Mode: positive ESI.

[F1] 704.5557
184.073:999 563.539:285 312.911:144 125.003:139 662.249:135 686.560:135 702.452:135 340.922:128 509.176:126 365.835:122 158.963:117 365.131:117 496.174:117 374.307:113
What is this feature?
Best ion formula, uncertain: C39H79NO7P+. A better scan would help confirm this. It comes off at 11.1 min.
Assigned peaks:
- 374.307 C24H40NO2+
- 563.539 C37H71O3+

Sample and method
Species: Fusobacterium nucleatum
Instrument: maXis
Material: biofilm extract
Data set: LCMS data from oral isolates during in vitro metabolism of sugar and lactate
